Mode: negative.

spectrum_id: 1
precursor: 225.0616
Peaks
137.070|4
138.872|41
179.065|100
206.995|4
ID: Ion formula probably C7H13O8-. Some main peaks are unassigned, so the spectrum may be mixed. It comes off at 1323 s. Collision energy 35.

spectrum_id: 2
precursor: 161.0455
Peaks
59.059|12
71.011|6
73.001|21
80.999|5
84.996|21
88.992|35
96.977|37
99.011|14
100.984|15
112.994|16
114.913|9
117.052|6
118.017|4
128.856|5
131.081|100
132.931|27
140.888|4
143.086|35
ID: Ion formula probably C6H9O5-. Some main peaks are unassigned, so the spectrum may be mixed. It comes off at 1330 s. Collision energy 35.

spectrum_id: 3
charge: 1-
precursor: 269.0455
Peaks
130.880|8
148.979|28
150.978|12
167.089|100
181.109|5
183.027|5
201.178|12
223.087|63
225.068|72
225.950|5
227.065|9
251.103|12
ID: Ion formula probably C15H9O5-. This scan alone may not settle the call. Some main peaks are unassigned, so the spectrum may be mixed. It comes off at 1333 s. Collision energy 35.

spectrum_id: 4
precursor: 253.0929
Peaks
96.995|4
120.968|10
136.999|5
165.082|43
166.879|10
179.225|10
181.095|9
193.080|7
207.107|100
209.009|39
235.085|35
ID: Ion formula probably C9H17O8-. This scan alone may not settle the call. Some main peaks are unassigned, so the spectrum may be mixed. It comes off at 1338 s. Collision energy 35.

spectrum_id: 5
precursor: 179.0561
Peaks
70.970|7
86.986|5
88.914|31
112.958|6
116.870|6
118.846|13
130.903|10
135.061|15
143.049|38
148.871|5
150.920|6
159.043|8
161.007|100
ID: Ion formula probably C6H11O6-. Another ion of the same compound would help confirm this. Some main peaks are unassigned, so the spectrum may be mixed. It comes off at 1353 s. Collision energy 35.

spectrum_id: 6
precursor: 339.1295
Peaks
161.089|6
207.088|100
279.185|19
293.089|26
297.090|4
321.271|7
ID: Ranked ion formulas (unconfirmed): C13H23O10- (score 0.35, explains 35%). Mass differences fit C2H6O to 293.089, C5H8O4 to 207.088. It comes off at 1361 s. Collision energy 35.

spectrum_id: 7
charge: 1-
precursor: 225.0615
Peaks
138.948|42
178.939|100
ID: Ion formula probably C7H13O8-. Some main peaks are unassigned, so the spectrum may be mixed. The spectrum may be mixed. It comes off at 1363 s. Collision energy 35.

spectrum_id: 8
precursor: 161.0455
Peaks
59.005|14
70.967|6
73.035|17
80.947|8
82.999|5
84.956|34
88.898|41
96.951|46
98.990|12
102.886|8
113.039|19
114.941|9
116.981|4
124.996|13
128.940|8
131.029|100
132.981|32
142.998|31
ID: Ion formula probably C6H9O5-. This scan alone may not settle the call. Some main peaks are unassigned, so the spectrum may be mixed. It comes off at 1372 s. Collision energy 35.

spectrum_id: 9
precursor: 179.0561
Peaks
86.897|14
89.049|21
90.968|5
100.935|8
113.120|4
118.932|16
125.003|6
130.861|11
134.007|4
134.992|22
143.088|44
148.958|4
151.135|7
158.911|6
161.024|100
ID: Ion formula probably C6H11O6-. Some main peaks are unassigned, so the spectrum may be mixed. It comes off at 1388 s. Collision energy 35.

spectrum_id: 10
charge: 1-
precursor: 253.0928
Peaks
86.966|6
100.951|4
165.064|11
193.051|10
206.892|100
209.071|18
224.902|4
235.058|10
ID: Ion formula probably C9H17O8-. This scan alone may not settle the call. Some main peaks are unassigned, so the spectrum may be mixed. It comes off at 1391 s. Collision energy 35.

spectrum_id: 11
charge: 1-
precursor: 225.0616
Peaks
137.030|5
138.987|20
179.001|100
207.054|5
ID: Ion formula probably C7H13O8-. This scan alone may not settle the call. Some main peaks are unassigned, so the spectrum may be mixed. It comes off at 1395 s. Collision energy 35.

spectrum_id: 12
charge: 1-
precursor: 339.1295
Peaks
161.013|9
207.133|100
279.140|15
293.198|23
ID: Ion formula probably C13H23O10-. This scan alone may not settle the call. Some main peaks are unassigned, so the spectrum may be mixed. It comes off at 1396 s. Collision energy 35.

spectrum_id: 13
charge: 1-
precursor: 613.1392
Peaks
254.007|12 C6H9NO8P-
272.075|55
288.201|5
290.183|7
304.221|12
306.097|100
307.112|7
308.145|85
340.126|57 C12H22NO10-
484.201|49
553.195|5
595.192|35
ID: Likely CMP-N-acetyl-beta-neuraminate, CC(=O)NC1C(O)CC(OP(=O)(O)OCC2OC(n3ccc(N)nc3=O)C(O)C2O)(C(=O)O)OC1C(O)C(O)CO (C20H31N4O16P, [M-H]-). Likely class: Pyrimidine nucleotides. This scan alone may not settle the call. It comes off at 1399 s. Collision energy 35.
Structure candidates for C20H31N4O16P [M-H]-, most likely first: CMP-N-acetyl-beta-neuraminate, CC(=O)NC1C(O)CC(OP(=O)(O)OCC2OC(n3ccc(N)nc3=O)C(O)C2O)(C(=O)O)OC1C(O)C(O)CO, p=0.72; something else, p=0.28

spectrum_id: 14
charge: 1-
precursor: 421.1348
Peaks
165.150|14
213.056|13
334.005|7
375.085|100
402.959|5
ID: Ion formula probably C17H25O12-. This scan alone may not settle the call. Some main peaks are unassigned, so the spectrum may be mixed. It comes off at 1413 s. Collision energy 35.

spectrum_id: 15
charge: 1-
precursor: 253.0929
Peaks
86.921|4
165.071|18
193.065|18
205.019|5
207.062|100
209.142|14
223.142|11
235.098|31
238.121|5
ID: Ion formula probably C9H17O8-. Some main peaks are unassigned, so the spectrum may be mixed. It comes off at 1425 s. Collision energy 35.

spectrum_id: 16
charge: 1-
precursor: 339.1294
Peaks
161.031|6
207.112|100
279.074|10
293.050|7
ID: Ranked ion formulas (unconfirmed): C14H19N4O6- (score 0.12, explains 65%). It comes off at 1428 s. Collision energy 35.

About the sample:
Listed for the study as a whole: Petroselinum crispum, blank sample
Instrument: LTQ-FT (Thermo Fisher Scientific)
This injection: treatment: greenhouse grown, 34S labeled; cultivar: Paramount; organism: Petroselinum crispum; tissue: shoot
Data set: LC-MS analysis of parsley
